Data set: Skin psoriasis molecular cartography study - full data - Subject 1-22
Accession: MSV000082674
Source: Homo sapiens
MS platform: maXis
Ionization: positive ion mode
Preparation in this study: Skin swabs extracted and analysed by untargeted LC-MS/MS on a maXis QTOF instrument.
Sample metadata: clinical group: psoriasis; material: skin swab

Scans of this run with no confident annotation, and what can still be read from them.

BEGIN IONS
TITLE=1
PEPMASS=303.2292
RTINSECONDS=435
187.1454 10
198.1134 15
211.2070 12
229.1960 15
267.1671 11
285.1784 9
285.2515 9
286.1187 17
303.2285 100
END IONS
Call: Ion formula C18H32NaO2+; adduct and structure open. Another ion of the same compound would help confirm this.

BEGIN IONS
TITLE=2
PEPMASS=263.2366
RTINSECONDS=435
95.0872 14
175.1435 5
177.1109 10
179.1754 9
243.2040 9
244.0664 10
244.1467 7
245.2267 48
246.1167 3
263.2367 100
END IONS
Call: Ion formula C18H31O+; adduct and structure open. Possibly formed in the source.

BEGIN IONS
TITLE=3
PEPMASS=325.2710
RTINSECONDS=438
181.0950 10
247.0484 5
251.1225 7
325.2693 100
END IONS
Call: Ion formula C18H38NaO3+; adduct and structure open. Another ion of the same compound would help confirm this.

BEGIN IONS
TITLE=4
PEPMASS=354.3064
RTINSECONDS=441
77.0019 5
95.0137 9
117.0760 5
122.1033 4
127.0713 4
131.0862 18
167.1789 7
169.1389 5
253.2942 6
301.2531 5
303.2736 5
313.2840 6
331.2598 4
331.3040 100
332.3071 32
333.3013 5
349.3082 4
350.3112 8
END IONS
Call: Small ions: 131.0862 C10H11+, 95.0137 C5H3O2+.

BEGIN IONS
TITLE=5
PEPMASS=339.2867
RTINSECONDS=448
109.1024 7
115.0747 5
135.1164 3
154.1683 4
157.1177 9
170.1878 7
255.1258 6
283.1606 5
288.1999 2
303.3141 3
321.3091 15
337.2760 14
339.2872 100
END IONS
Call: Ion formula probably C21H39O3+. A better scan would help confirm this.

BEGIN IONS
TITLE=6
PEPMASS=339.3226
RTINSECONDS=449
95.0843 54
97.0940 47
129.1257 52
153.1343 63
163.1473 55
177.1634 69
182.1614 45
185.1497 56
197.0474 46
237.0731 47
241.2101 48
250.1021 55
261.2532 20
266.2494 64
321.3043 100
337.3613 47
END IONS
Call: Ion formula probably C22H43O2+. A better scan would help confirm this. Much of the strong signal is not assigned to this ion.

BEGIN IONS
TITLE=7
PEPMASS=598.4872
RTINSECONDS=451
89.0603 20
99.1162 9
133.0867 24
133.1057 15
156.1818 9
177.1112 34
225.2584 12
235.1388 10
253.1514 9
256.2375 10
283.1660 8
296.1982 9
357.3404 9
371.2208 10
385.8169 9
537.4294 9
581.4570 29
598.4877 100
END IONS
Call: Ion formula probably C31H68NO9+.

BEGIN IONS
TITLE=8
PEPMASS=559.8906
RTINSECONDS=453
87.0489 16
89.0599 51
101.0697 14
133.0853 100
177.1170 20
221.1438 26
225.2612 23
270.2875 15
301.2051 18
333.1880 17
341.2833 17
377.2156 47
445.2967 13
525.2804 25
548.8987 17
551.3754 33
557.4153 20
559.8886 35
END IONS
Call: Small ions: 101.0697 C4H9N2O+, 89.0599 C4H9O2+. Commonly read as 89.0599 (polyethylene glycol unit), though other structures fit.
